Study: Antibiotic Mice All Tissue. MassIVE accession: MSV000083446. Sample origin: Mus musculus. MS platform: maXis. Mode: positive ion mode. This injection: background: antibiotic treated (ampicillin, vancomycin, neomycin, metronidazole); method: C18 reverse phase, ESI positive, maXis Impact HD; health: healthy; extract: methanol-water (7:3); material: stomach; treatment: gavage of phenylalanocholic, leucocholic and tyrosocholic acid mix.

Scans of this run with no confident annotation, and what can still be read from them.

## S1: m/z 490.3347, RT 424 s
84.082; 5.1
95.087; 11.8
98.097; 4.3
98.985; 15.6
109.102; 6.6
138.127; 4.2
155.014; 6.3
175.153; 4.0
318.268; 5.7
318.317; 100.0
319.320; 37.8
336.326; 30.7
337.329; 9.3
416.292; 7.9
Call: Likely the lipid LPE O-20:3 (C25H48NO6P, [M+H]+).
Fragment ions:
- m/z 416.292 C22H43NO4P+
- m/z 336.326 C22H42NO+
- m/z 318.317 C22H40N+
- m/z 138.127 C9H16N+
- m/z 109.102 C8H13+
- m/z 98.985 H4O4P+
- m/z 98.097 C6H12N+
- m/z 95.087 C7H11+
- m/z 84.082 C5H10N+

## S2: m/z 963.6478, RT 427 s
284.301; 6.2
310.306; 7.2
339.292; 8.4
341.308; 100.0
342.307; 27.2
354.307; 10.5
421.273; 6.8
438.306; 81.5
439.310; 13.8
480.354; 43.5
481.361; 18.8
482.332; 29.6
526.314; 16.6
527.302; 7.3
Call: Ion formula probably C46H97N2O14P2+. A better scan would help confirm this.
Fragment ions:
- m/z 310.306 C20H40NO+

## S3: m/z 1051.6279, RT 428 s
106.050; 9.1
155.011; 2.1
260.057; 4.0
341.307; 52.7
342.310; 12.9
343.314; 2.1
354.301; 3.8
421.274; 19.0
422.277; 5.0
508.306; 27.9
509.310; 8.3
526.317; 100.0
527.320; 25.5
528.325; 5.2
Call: Ion formula C48H97N2O18P2+; adduct and structure open. Much of the strong signal is not assigned to this ion.

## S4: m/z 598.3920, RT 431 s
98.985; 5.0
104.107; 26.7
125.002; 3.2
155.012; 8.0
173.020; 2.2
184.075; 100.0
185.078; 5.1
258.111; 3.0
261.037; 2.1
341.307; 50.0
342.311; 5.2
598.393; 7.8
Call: Tentatively the lipid LPC 24:5 (C32H56NO7P, [M+H]+).
Fragment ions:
- m/z 598.393 C32H57NO7P+ (precursor)
- m/z 104.107 C5H14NO+
- m/z 98.985 H4O4P+

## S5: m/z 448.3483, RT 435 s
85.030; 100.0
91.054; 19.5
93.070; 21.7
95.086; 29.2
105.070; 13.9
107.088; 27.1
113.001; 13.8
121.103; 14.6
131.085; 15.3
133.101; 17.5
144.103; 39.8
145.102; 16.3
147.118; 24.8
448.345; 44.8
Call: Ion formula C27H46NO4+; adduct and structure open. A better scan would help confirm this.
Fragment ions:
- m/z 448.345 C27H46NO4+ (precursor)
- m/z 147.118 C11H15+
- m/z 145.102 C11H13+
- m/z 144.103 C7H14NO2+
- m/z 133.101 C10H13+
- m/z 131.085 C10H11+
- m/z 105.070 C8H9+
- m/z 95.086 C7H11+
- m/z 93.070 C7H9+
- m/z 91.054 C7H7+
- m/z 85.030 C4H5O2+

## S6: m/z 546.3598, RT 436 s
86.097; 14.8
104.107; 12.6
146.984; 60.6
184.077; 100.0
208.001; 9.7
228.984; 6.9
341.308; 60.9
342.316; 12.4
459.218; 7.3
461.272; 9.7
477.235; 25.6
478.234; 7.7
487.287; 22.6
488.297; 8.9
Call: Ion formula probably C26H54NNaO7P+. Likely class: Glycerophospholipids. A better scan would help confirm this.
Fragment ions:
- m/z 184.077 C12H10NO+
- m/z 146.984 C4H4O4P+
- m/z 104.107 C5H14NO+
- m/z 86.097 C5H12N+

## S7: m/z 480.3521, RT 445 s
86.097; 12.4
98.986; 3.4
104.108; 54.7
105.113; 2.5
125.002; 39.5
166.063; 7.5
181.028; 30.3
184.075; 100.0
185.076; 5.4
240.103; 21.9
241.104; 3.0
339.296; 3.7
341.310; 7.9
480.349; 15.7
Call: By mass alone: 104.108 C5H14NO+, 86.097 C5H12N+.

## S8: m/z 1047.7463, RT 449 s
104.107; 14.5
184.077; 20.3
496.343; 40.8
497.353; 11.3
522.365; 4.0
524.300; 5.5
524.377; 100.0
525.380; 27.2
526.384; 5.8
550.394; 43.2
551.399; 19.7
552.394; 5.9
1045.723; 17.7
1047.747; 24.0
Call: Ion formula probably C52H109N2O14P2+. A better scan would help confirm this. Much of the strong signal is not assigned to this ion.

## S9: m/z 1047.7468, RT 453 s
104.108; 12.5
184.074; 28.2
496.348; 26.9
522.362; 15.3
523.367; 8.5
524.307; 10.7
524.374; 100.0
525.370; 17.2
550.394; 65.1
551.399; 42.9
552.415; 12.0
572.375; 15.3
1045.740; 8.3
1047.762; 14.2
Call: Ion formula probably C52H109N2O14P2+. Another ion of the same compound would help confirm this. Much of the strong signal is not assigned to this ion.

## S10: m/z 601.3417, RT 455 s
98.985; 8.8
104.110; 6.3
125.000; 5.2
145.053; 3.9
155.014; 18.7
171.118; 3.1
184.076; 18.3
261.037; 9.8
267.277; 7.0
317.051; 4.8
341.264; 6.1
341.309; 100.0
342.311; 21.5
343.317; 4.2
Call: Ion formula C27H54O12P+; adduct and structure open.

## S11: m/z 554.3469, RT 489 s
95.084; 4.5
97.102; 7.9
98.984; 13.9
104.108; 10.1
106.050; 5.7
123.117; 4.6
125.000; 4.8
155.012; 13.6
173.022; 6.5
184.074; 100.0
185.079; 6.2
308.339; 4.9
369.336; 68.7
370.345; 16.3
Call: Likely the lipid LPS 20:0 (C26H52NO9P, [M+H]+).
Fragment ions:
- m/z 369.336 C23H45O3+
- m/z 125.000 C2H6O4P+
- m/z 123.117 C9H15+
- m/z 106.050 C3H8NO3+
- m/z 104.108 C5H14NO+
- m/z 98.984 H4O4P+
- m/z 97.102 C7H13+
- m/z 95.084 C7H11+

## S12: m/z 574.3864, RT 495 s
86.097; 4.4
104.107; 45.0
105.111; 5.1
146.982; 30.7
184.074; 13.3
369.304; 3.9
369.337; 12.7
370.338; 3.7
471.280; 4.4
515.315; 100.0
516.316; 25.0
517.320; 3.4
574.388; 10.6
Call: Likely the lipid PC O-20:0 (C28H58NO7P, [M+Na]+). Another ion of the same compound would help confirm this.
Fragment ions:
- m/z 574.388 C28H58NNaO7P+ (precursor)
- m/z 515.315 C25H49NaO7P+
- m/z 471.280 C23H45NaO6P+
- m/z 369.337 C23H45O3+
- m/z 146.982 C2H5NaO4P+
- m/z 104.107 C5H14NO+
- m/z 86.097 C5H12N+

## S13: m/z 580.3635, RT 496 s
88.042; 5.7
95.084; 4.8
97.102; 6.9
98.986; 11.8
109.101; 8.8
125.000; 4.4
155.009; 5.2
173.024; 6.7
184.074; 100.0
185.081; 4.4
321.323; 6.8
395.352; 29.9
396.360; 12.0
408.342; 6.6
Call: Tentatively the lipid LPS 22:1 (C28H54NO9P, [M+H]+).
Fragment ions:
- m/z 395.352 C25H47O3+
- m/z 185.081 C9H13O4+
- m/z 155.009 C3H8O5P+
- m/z 125.000 C2H6O4P+
- m/z 109.101 C8H13+
- m/z 97.102 C7H13+
- m/z 95.084 C7H11+

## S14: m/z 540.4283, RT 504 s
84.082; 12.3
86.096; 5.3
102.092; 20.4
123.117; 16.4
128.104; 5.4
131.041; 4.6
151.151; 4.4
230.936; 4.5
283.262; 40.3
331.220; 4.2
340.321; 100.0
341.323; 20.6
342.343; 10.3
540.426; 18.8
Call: Likely formula C31H57NO6 ([M+H]+, ion C31H58NO6+). Likely class: Fatty Acyls.
Chance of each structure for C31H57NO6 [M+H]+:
- CCCCCCCCCCCCCCCC(=O)OCCN1C(C)(C)CC(OC(=O)CCC(=O)O)CC1(C)C (in silico): 23%
- something else: 77%
Fragment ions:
- m/z 540.426 C31H58NO6+ (precursor)
- m/z 340.321 C21H42NO2+
- m/z 283.262 C18H35O2+
- m/z 123.117 C9H15+
- m/z 102.092 C5H12NO+
- m/z 86.096 C5H12N+
- m/z 84.082 C5H10N+

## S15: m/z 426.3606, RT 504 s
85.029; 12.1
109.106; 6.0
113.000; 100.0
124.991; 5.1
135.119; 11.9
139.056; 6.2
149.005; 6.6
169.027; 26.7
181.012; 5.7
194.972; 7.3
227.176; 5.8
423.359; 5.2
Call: Ion formula probably C25H48NO4+. A better scan would help confirm this. Much of the strong signal is not assigned to this ion.
